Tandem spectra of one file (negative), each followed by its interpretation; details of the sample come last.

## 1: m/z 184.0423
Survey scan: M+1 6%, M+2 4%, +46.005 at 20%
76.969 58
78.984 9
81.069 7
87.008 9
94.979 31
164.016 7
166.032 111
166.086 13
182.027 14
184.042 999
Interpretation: Best ion formula, uncertain: C8H10NO2S-. Another ion of the same compound would help confirm this. Observed at 12.1 min. CE 30.

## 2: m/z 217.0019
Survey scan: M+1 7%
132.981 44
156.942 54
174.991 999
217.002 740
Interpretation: Losses from the precursor: C2H2O to 174.991. Tentative formulas, best first: C6H6N2O5P- (score 0.30, explains 70%). Observed at 12.1 min. CE 30.

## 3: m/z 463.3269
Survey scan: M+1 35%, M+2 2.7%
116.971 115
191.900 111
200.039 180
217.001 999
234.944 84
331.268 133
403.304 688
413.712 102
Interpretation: Best ion formula, uncertain: C24H47O8-. This scan alone may not settle the call. Some main peaks are unassigned, so the spectrum may be mixed. Observed at 12.1 min. CE 30.

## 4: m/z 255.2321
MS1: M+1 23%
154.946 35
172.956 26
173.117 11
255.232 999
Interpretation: Best ion formula, uncertain: C16H31O2-. Observed at 12.1 min. CE 30.

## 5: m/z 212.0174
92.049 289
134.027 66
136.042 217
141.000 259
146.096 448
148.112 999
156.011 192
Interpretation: Not annotated. The spectrum may be mixed. Observed at 12.1 min. CE 30.

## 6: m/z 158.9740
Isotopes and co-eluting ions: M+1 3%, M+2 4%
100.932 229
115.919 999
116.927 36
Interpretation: Reads as inorganic or metal-containing ion. (p = 0.80). Observed at 12.1 min. CE 30.

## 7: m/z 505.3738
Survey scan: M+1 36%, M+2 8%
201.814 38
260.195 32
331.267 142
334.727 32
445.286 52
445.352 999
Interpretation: Best ion formula, uncertain: C27H53O8-. This scan alone may not settle the call. (p = 0.88). Observed at 12.1 min. CE 30.
Peak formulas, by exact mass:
  445.352 C25H49O6- (loss of C2H4O2)

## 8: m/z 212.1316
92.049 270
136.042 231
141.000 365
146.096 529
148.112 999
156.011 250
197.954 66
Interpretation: Unassigned. The spectrum may be mixed. Observed at 12.1 min. CE 30.

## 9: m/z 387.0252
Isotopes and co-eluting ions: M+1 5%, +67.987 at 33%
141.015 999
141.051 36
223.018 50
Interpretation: Likely salt cluster ion: C10H15O10Na4-. (p = 0.79). Observed at 12.1 min. CE 30.

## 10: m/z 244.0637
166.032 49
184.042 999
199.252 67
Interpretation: Best ion formula, uncertain: C10H14NO4S-. (p = 0.77). Observed at 12.1 min. CE 30.
Peak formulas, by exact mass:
  166.032 C8H8NOS- (loss of C2H6O3)
  184.042 C8H10NO2S- (loss of C2H4O2)

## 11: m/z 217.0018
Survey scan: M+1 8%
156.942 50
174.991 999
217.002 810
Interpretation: Losses from the precursor: C2H2O to 174.991. Tentative formulas, best first: C6H6N2O5P- (score 0.21, explains 61%). Observed at 12.1 min. CE 30.

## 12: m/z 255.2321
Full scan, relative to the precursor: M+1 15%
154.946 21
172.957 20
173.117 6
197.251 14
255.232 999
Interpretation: Composition C16H31O2-; not identified further. Observed at 12.1 min. CE 30.

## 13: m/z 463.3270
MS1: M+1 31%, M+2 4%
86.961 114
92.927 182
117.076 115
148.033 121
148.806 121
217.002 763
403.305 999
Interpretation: Best ion formula, uncertain: C24H47O8-. This scan alone may not settle the call. Some main peaks are unassigned, so the spectrum may be mixed. Observed at 12.1 min. CE 30.

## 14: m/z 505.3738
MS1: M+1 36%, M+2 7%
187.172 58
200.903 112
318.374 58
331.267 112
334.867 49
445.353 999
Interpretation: Best ion formula, uncertain: C27H53O8-. This scan alone may not settle the call. (p = 0.88). Observed at 12.2 min. CE 30.
Peak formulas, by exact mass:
  445.353 C25H49O6- (loss of C2H4O2)

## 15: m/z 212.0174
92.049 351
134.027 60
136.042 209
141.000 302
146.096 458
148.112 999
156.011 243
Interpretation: Not annotated. The spectrum may be mixed. Observed at 12.2 min. CE 30.

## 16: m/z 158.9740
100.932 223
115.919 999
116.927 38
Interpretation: Reads as inorganic or metal-containing ion. (p = 0.80). Observed at 12.2 min. CE 30.

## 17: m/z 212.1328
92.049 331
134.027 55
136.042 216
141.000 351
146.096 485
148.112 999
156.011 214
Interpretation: Unknown. The spectrum may be mixed. Observed at 12.2 min. CE 30.

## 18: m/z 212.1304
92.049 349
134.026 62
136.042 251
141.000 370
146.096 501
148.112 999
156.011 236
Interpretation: No annotation. The spectrum may be mixed. Observed at 12.2 min. CE 30.

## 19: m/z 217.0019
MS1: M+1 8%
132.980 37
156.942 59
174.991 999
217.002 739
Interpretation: Losses from the precursor: C2H2O to 174.991. Tentative formulas, best first: C4H11O6P2- (score 0.23, explains 49%). Observed at 12.2 min. CE 30.

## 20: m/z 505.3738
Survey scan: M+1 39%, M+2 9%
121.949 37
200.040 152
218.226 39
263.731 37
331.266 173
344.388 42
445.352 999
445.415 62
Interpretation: Best ion formula, uncertain: C27H53O8-. This scan alone may not settle the call. (p = 0.89). Observed at 12.2 min. CE 30.
Peak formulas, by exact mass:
  445.352 C25H49O6- (loss of C2H4O2)

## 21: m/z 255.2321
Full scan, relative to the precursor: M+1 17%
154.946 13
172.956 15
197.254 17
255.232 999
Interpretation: Composition C16H31O2-; not identified further. Observed at 12.2 min. CE 30.

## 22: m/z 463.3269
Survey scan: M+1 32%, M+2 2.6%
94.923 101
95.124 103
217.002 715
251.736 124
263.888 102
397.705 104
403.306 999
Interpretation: Best ion formula, uncertain: C24H47O8-. This scan alone may not settle the call. Some main peaks are unassigned, so the spectrum may be mixed. Observed at 12.2 min. CE 30.

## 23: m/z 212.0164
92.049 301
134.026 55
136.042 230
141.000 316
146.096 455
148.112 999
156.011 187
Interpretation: No annotation. The spectrum may be mixed. Observed at 12.2 min. CE 30.

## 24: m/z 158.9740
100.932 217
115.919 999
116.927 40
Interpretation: Reads as inorganic or metal-containing ion. (p = 0.80). Observed at 12.2 min. CE 30.

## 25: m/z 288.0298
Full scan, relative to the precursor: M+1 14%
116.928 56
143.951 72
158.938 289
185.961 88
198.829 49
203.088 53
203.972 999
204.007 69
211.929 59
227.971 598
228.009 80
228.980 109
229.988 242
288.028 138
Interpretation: Reads as inorganic or metal-containing ion. (p = 0.80). Observed at 12.2 min. CE 30.

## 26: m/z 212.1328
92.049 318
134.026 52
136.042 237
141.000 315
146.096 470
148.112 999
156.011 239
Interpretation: Unknown. The spectrum may be mixed. Observed at 12.2 min. CE 30.

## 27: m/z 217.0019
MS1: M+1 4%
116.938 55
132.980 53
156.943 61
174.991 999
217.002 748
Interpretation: Losses from the precursor: C2H2O to 174.991. Tentative formulas, best first: C7H6ClN2O4- (score 0.18, explains 61%). Observed at 12.2 min. CE 30.

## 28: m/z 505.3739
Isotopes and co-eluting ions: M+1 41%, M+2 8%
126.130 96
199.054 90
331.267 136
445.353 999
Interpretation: Best ion formula, uncertain: C27H53O8-. (p = 0.85). Observed at 12.2 min. CE 30.
Peak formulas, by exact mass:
  445.353 C25H49O6- (loss of C2H4O2)

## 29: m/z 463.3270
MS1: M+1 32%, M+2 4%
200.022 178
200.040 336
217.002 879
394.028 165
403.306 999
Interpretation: Best ion formula, uncertain: C24H47O8-. Some main peaks are unassigned, so the spectrum may be mixed. Observed at 12.2 min. CE 30.

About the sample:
Organism: Homo sapiens
Mass spectrometer: Thermo Q Exactive Plus Orbitrap
Time: time point 9
Material: jejunum lumen supernatant
Method: CSH, negative mode
This injection: factor: Time point 9
Data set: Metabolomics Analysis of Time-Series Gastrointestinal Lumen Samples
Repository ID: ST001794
